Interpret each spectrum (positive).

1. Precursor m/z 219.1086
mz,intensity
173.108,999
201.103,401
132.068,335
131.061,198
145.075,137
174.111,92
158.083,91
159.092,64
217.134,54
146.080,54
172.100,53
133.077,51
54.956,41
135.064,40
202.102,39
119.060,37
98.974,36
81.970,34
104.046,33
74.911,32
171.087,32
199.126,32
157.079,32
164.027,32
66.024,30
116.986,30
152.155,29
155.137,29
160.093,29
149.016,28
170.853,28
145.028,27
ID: C12H15N2O2+; most likely C12H14N2O2 as [M+H]+. No structure assigned. tR 1.8 min.
Fragment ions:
- 201.103: C12H13N2O+
- 173.108: C11H13N2+
- 159.092: C10H11N2+
- 145.075: C9H9N2+
- 133.077: C8H9N2+
- 131.061: C8H7N2+
Candidates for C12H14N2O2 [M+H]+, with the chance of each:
- 5-(1H-benzimidazol-2-yl)pentanoic acid, O=C(O)CCCCc1nc2ccccc2[nH]1 6%
- 3-(1H-benzimidazol-2-yl)-2,2-dimethylpropanoic acid, CC(C)(Cc1nc2ccccc2[nH]1)C(=O)O 5%
- other 89%

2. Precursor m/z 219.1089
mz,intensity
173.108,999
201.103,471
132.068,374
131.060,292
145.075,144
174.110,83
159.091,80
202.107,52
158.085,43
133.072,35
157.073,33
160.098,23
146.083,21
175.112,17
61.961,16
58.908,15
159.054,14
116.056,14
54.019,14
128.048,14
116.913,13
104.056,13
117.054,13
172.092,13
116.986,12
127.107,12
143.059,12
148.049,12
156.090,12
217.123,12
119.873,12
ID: C12H15N2O2+; most likely C12H14N2O2 as [M+H]+. No structure assigned. tR 1.9 min.
Fragment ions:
- 201.103: C12H13N2O+
- 173.108: C11H13N2+
- 159.091: C10H11N2+
- 145.075: C9H9N2+
- 131.060: C8H7N2+
Candidates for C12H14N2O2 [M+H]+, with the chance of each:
- 5-(1H-benzimidazol-2-yl)pentanoic acid, O=C(O)CCCCc1nc2ccccc2[nH]1 6%
- 3-(1H-benzimidazol-2-yl)-2,2-dimethylpropanoic acid, CC(C)(Cc1nc2ccccc2[nH]1)C(=O)O 5%
- other 89%

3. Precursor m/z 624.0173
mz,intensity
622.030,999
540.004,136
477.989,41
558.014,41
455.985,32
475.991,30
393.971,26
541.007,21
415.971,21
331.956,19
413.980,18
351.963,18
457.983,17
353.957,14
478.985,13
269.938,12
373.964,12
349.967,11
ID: Likely inorganic or metal-containing ion. A better scan would help confirm this. tR 2.2 min.

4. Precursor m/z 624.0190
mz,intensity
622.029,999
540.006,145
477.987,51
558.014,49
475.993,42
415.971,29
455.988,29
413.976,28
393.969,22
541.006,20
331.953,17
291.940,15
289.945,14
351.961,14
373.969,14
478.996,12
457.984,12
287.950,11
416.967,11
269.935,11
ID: Likely inorganic or metal-containing ion. A better scan would help confirm this. tR 2.2 min.

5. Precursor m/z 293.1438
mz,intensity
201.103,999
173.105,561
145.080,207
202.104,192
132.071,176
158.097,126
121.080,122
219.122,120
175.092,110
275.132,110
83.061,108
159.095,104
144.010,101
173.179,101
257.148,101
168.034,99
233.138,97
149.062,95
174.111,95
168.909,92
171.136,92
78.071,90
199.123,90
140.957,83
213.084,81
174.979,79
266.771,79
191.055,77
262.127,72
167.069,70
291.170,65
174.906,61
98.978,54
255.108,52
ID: Neutral losses: H2O to 275.132. By mass alone: 83.061 C4H7N2+. tR 2.4 min.

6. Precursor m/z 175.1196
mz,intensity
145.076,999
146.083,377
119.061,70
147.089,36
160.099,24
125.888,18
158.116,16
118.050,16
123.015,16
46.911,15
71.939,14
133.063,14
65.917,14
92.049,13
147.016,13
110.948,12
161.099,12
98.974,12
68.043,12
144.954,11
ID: C11H15N2+; most likely C11H14N2 as [M+H]+. No structure assigned. tR 2.5 min.
Fragment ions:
- 145.076: C9H9N2+
- 119.061: C7H7N2+

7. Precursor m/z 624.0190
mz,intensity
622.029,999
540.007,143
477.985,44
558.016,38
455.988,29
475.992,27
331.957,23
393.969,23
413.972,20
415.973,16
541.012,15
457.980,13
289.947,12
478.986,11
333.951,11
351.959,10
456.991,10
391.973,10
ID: Likely inorganic or metal-containing ion. A better scan would help confirm this. tR 2.6 min.

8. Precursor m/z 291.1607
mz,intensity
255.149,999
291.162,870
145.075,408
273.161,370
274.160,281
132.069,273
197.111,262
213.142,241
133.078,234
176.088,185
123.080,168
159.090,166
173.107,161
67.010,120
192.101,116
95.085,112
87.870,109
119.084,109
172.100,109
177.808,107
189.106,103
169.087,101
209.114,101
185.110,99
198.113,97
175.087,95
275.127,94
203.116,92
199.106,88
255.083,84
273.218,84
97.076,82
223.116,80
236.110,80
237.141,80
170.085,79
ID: Best ion formula, uncertain: C18H19N4+. A better scan would help confirm this. Some main peaks are unassigned, so the spectrum may be mixed. tR 2.6 min.

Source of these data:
MS platform: impact
Method: injection 20 uL
Extract: C18 solid-phase filter
Material: sea surface water
Study: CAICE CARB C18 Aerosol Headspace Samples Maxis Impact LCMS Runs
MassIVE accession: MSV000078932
